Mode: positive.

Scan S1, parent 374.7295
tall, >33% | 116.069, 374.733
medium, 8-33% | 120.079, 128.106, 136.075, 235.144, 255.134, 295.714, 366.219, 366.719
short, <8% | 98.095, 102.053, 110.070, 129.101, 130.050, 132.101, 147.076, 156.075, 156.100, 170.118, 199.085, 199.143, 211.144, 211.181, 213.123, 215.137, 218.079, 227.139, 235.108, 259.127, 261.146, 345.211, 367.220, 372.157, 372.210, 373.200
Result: By mass alone: 116.069 C5H10NO2+, 102.053 C4H8NO2+, 98.095 C6H12N+. It comes off at 269 s.

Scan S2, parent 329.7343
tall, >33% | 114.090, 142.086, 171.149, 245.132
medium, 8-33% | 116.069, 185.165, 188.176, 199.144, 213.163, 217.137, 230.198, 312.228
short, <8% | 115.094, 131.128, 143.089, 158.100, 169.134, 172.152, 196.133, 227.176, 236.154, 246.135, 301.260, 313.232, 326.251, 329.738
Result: By mass alone: 116.069 C5H10NO2+. It comes off at 289 s.

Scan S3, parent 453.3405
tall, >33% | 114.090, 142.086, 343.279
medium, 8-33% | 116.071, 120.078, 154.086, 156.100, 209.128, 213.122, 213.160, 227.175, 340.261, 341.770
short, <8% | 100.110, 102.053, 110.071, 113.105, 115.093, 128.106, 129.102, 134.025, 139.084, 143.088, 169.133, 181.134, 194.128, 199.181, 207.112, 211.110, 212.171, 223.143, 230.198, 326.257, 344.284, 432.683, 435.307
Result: By mass alone: 116.071 C5H10NO2+, 102.053 C4H8NO2+, 100.110 C6H14N+. It comes off at 303 s.

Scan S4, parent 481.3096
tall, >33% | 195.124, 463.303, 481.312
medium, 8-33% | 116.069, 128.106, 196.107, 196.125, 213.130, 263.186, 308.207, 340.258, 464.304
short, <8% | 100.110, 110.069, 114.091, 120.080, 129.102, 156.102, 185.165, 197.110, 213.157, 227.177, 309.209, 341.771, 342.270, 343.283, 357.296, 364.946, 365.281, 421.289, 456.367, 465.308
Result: Precursor loses H2O to 463.303. By mass alone: 116.069 C5H10NO2+. Candidate ion formulas, none certain: C22H45N2O9+ (score 0.37, explains 87%). It comes off at 318 s.

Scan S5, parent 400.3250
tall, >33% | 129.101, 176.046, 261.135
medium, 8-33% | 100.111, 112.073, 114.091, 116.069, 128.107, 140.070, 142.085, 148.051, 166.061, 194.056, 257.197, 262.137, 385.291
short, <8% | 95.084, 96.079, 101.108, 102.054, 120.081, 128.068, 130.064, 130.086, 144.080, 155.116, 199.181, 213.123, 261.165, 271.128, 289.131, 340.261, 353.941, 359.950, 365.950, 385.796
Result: By mass alone: 116.069 C5H10NO2+, 100.111 C6H14N+. It comes off at 334 s.

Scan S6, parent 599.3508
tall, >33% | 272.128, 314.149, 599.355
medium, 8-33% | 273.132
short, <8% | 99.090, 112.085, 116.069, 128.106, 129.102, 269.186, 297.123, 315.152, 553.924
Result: By mass alone: 116.069 C5H10NO2+, 99.090 C5H11N2+. It comes off at 371 s.

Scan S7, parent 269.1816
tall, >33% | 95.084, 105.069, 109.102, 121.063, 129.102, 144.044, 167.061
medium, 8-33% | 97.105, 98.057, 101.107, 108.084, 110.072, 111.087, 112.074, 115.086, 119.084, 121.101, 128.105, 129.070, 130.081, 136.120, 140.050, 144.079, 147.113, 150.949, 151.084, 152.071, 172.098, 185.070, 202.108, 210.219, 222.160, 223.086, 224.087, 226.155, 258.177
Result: By mass alone: 115.086 C5H11N2O+, 101.107 C5H13N2+. It comes off at 415 s.

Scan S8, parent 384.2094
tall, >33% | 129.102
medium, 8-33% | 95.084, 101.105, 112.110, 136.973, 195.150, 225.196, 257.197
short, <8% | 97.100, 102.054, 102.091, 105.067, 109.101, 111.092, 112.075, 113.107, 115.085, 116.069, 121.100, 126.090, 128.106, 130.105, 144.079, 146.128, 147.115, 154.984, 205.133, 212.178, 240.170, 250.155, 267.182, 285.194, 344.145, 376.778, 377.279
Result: By mass alone: 116.069 C5H10NO2+, 115.085 C5H11N2O+, 112.110 C7H14N+, 101.105 C5H13N2+, 97.100 C7H13+. Candidate ion formulas, none certain: C18H30N3O6+ (score 0.11, explains 87%). It comes off at 423 s.

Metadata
Source: Photorhabdus or Xenorhabdus
MS platform: impact
Preparation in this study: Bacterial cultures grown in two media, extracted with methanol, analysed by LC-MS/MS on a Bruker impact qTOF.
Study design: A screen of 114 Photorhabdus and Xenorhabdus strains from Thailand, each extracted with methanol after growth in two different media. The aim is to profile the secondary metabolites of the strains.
Material: bacterial culture extract
Extract: methanol
Method: Bruker impact qTOF LC-MS/MS
Data set: PhotoXeno Thai screen
